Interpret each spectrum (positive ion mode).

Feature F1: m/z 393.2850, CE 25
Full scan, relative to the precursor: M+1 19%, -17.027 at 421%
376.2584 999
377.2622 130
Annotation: Likely formula C21H33N3O3 ([M+NH4]+, ion C21H37N4O3+). Likely class: Benzene and substituted derivatives. Estimated probability 0.88. RT 1154 s.
Structure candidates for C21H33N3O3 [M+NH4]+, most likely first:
  CC(C)(C)C(=O)Nc1cc(NC(=O)C(C)(C)C)cc(NC(=O)C(C)(C)C)c1 55%
  N-[3,5-bis(2-methylbutanoylamino)phenyl]-2-methylbutanamide, CCC(C)C(=O)Nc1cc(NC(=O)C(C)CC)cc(NC(=O)C(C)CC)c1 5%
  other 40%
Peaks:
  376.2584: C21H34N3O3+ (NH3 lost)

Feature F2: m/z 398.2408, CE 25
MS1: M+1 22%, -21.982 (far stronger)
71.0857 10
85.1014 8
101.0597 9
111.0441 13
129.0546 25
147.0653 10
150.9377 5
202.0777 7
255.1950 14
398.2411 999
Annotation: Likely CC(C)(C)C(=O)Nc1cc(NC(=O)C(C)(C)C)cc(NC(=O)C(C)(C)C)c1 (C21H33N3O3, [M+Na]+). Another ion of the same compound would help confirm this. Estimated probability 0.72. RT 1156 s.
Peaks:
  398.2411: precursor
  255.1950: C15H27O3+ (C6H6N3Na lost)
  129.0546: C6H9O3+
  111.0441: C6H7O2+
  101.0597: C5H9O2+
  85.1014: C6H13+
  71.0857: C5H11+

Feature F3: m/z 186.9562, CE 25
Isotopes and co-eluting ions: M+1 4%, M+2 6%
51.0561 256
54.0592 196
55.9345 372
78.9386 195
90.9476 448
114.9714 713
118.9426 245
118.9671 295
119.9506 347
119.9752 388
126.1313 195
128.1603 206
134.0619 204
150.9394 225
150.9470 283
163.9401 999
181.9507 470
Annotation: Reads as inorganic or metal-containing ion. Estimated probability 0.65. RT 1173 s.

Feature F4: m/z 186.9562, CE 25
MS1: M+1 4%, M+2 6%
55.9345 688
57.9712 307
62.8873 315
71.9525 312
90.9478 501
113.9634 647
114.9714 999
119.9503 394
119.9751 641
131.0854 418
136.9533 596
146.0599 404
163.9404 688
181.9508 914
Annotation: Reads as inorganic or metal-containing ion. Estimated probability 0.80. RT 1219 s.

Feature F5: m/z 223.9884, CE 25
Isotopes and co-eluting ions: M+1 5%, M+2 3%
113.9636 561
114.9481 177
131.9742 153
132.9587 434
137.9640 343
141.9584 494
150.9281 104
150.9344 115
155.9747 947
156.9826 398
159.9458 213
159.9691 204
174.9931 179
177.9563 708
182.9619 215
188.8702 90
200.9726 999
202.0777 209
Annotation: Reads as inorganic or metal-containing ion. Estimated probability 0.80. RT 1211 s.

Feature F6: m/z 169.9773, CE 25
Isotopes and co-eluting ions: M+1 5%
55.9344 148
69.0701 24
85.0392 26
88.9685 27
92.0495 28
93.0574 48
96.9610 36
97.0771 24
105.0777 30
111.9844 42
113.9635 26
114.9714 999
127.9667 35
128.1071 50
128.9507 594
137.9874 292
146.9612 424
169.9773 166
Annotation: Reads as inorganic or metal-containing ion. Estimated probability 0.80. RT 1191 s.

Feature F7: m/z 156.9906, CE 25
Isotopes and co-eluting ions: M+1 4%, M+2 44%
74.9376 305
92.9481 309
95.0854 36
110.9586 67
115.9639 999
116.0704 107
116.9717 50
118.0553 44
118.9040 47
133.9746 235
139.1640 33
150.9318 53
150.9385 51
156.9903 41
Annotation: Reads as inorganic or metal-containing ion. Estimated probability 0.80. RT 1193 s.

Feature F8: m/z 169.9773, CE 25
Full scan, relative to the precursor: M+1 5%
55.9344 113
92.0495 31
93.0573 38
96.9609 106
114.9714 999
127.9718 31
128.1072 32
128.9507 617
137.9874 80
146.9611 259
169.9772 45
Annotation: Reads as inorganic or metal-containing ion. Estimated probability 0.80. RT 1166 s.

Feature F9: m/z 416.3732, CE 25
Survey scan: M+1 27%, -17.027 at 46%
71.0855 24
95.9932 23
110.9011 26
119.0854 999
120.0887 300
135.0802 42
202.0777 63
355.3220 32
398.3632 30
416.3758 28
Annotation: Best ion formula, uncertain: C24H50NO4+. A better scan would help confirm this. Estimated probability 0.69. RT 1182 s.
Structure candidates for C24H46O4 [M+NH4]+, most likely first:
  Dilauroyl peroxide, CCCCCCCCCCCC(=O)OOC(=O)CCCCCCCCCCC 20%
  4-icosoxy-4-oxobutanoic acid, CCCCCCCCCCCCCCCCCCCCOC(=O)CCC(=O)O 9%
  other 71%
Peaks:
  416.3758: precursor
  135.0802: C9H11O+
  119.0854: C9H11+

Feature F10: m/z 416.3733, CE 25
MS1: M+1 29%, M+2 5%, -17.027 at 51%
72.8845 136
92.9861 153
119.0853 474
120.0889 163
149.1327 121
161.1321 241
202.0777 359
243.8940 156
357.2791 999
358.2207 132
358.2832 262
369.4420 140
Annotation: Best ion formula, uncertain: C24H50NO4+. A better scan would help confirm this. Some main peaks are unassigned, so the spectrum may be mixed. RT 1211 s.

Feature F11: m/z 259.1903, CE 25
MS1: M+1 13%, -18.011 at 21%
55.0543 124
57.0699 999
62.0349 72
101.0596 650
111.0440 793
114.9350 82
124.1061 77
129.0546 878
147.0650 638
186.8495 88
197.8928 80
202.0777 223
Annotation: Likely Mono(2-ethylhexyl) adipate, CCCCC(CC)COC(=O)CCCCC(=O)O or a close isomer (C14H26O4, [M+H]+). Likely class: Fatty Acyls. Estimated probability 0.80. RT 1153 s.
Structure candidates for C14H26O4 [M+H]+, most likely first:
  Mono(2-ethylhexyl) adipate, CCCCC(CC)COC(=O)CCCCC(=O)O 20%
  Diisobutyl adipate, CC(C)COC(=O)CCCCC(=O)OCC(C)C 4%
  other 76%
Peaks:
  147.0650: C6H11O4+ (C8H16 lost)
  129.0546: C6H9O3+ (C8H18O lost)
  111.0440: C6H7O2+ (C8H20O2 lost)
  101.0596: C5H9O2+ (C9H18O2 lost)
  57.0699: C4H9+
  55.0543: C4H7+

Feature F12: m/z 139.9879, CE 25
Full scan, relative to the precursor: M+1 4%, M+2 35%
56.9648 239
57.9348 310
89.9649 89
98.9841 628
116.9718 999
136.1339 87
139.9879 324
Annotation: Reads as inorganic or metal-containing ion. Estimated probability 0.80. RT 1200 s.

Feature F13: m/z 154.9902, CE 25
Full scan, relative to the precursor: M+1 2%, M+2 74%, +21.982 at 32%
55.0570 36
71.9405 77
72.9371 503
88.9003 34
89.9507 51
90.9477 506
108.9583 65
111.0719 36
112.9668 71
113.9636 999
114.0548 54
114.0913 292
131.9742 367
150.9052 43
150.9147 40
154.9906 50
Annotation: Reads as inorganic or metal-containing ion. Estimated probability 0.80. RT 1166 s.

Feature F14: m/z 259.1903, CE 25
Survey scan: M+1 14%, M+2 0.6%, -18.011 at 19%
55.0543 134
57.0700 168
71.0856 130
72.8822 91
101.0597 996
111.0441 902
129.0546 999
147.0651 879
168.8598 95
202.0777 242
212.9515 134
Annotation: Likely Mono(2-ethylhexyl) adipate, CCCCC(CC)COC(=O)CCCCC(=O)O or a close isomer (C14H26O4, [M+H]+). Likely class: Fatty Acyls. Estimated probability 0.82. RT 1219 s.
Structure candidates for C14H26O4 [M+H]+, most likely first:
  Mono(2-ethylhexyl) adipate, CCCCC(CC)COC(=O)CCCCC(=O)O 20%
  Diisobutyl adipate, CC(C)COC(=O)CCCCC(=O)OCC(C)C 4%
  other 76%
Peaks:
  147.0651: C6H11O4+ (C8H16 lost)
  129.0546: C6H9O3+ (C8H18O lost)
  111.0441: C6H7O2+ (C8H20O2 lost)
  101.0597: C5H9O2+ (C9H18O2 lost)
  71.0856: C5H11+ (C9H16O4 lost)
  57.0700: C4H9+
  55.0543: C4H7+

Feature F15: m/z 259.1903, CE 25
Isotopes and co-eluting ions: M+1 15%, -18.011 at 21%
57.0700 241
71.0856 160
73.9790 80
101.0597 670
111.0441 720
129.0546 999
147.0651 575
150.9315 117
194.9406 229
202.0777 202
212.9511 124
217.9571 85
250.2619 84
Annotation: Likely Mono(2-ethylhexyl) adipate, CCCCC(CC)COC(=O)CCCCC(=O)O or a close isomer (C14H26O4, [M+H]+). Likely class: Fatty Acyls. Estimated probability 0.80. RT 1174 s.
Structure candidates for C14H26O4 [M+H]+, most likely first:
  Mono(2-ethylhexyl) adipate, CCCCC(CC)COC(=O)CCCCC(=O)O 20%
  Diisobutyl adipate, CC(C)COC(=O)CCCCC(=O)OCC(C)C 4%
  other 76%
Peaks:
  147.0651: C6H11O4+ (C8H16 lost)
  129.0546: C6H9O3+ (C8H18O lost)
  111.0441: C6H7O2+ (C8H20O2 lost)
  101.0597: C5H9O2+ (C9H18O2 lost)
  71.0856: C5H11+ (C9H16O4 lost)
  57.0700: C4H9+

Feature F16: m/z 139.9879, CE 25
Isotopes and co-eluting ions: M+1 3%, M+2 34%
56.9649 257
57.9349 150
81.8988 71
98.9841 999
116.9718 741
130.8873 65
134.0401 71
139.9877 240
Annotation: Reads as inorganic or metal-containing ion. Estimated probability 0.80. RT 1151 s.

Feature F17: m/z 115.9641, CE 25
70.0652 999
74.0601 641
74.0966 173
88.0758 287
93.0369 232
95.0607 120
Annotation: No formula scored well. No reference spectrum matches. RT 1210 s.

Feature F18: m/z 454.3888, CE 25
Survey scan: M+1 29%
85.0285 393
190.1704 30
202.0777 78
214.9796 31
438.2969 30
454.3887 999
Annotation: Low-mass fragments fit 85.0285 C4H5O2+. Ranked ion formulas (unconfirmed): C27H52NO4+ (score 0.66, explains 64%). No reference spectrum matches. RT 1170 s.

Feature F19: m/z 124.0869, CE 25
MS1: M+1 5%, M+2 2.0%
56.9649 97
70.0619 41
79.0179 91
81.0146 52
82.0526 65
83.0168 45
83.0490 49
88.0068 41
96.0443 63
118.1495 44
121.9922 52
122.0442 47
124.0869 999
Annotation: Best ion formula, uncertain: C6H10N3+. A better scan would help confirm this. RT 1210 s.

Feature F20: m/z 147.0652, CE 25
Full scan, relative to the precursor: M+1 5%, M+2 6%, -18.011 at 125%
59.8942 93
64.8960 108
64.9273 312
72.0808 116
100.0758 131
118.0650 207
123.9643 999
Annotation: Best ion formula, uncertain: C6H11O4+. Another ion of the same compound would help confirm this. Some main peaks are unassigned, so the spectrum may be mixed. RT 1193 s.

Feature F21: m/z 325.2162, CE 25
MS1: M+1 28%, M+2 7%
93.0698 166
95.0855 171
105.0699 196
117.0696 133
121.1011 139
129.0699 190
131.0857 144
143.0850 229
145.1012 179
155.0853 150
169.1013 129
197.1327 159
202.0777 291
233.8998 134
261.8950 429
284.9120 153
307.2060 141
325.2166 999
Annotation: Composition C22H29O2+; not identified further. Estimated probability 0.91. RT 1150 s.
Peaks:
  325.2166: precursor
  307.2060: C22H27O+ (H2O lost)
  197.1327: C15H17+ (C7H12O2 lost)
  169.1013: C13H13+ (C9H16O2 lost)
  155.0853: C12H11+ (C10H18O2 lost)
  145.1012: C11H13+ (C11H16O2 lost)
  143.0850: C11H11+ (C11H18O2 lost)
  131.0857: C10H11+ (C12H18O2 lost)
  129.0699: C10H9+ (C12H20O2 lost)
  121.1011: C9H13+
  117.0696: C9H9+
  105.0699: C8H9+
  95.0855: C7H11+
  93.0698: C7H9+

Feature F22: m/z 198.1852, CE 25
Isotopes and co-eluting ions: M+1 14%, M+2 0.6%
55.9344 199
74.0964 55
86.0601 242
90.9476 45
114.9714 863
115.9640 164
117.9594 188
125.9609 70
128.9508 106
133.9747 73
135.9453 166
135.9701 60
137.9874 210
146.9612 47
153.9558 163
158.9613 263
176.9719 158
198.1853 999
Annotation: Best ion formula, uncertain: C12H24NO+. A better scan would help confirm this. Some main peaks are unassigned, so the spectrum may be mixed. RT 1203 s.

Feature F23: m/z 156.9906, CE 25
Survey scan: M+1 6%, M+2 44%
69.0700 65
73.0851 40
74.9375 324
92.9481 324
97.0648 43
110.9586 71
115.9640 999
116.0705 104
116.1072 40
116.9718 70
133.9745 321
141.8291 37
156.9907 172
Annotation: Reads as inorganic or metal-containing ion. Estimated probability 0.80. RT 1172 s.

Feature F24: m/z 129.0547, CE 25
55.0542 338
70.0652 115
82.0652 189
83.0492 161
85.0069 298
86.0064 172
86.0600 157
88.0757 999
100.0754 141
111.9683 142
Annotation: Mass differences fit C2H2O3 to 55.0542. Low-mass fragments fit 83.0492 C5H7O+, 55.0542 C4H7+. No formula scored well. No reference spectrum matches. The spectrum may be mixed. RT 1192 s.

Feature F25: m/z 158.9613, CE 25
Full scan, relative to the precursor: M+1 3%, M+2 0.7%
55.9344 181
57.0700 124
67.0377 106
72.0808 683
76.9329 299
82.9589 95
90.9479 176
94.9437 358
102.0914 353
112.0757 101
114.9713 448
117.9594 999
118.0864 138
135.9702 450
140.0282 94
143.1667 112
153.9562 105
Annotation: Reads as inorganic or metal-containing ion. Estimated probability 0.80. RT 1164 s.

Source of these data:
Organism: Homo sapiens
MS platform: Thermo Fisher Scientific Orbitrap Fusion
Run details: clinical group: maternal vitamin D sufficient (25-D >45 ng/mL); extract: methanol; material: infant stool; sample source: Infant Stool MS Ionization; vitamin d status: High; chromatography: Reversed phase; Phenomenex Luna C18 (100 mm x 1 mm, 3-micron, 100 angstrom Pore)
Study: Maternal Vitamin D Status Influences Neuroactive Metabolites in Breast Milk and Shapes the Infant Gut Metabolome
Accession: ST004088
